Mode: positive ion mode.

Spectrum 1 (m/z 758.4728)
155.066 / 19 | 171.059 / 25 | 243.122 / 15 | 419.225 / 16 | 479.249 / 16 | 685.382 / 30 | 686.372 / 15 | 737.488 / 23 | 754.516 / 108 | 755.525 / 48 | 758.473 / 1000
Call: Composition C32H72NO18+; not identified further. Another ion of the same compound would help confirm this. Observed at 13.4 min.

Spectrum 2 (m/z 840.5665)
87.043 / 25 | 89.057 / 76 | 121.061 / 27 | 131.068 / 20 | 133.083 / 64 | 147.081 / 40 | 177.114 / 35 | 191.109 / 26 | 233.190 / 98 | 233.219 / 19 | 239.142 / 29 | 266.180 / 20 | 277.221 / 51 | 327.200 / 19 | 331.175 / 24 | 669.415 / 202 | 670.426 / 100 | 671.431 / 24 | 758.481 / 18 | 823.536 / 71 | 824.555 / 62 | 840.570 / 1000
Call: Composition C42H82NO15+; not identified further. This scan alone may not settle the call. Observed at 13.4 min.

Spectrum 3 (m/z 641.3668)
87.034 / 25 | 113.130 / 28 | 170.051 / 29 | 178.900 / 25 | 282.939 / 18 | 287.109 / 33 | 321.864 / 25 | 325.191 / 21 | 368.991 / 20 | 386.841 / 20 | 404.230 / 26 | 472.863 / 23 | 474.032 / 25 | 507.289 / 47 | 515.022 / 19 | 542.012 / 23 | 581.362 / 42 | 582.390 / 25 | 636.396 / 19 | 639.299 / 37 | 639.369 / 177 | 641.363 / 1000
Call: Composition C32H58KO10+; not identified further. Another ion of the same compound would help confirm this. Observed at 13.4 min.

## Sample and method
Organism or sample type: Citrus sinensis
Acquired on: maXis 4G
Run details: material: leaf; extract: ethanol (100%)
Title: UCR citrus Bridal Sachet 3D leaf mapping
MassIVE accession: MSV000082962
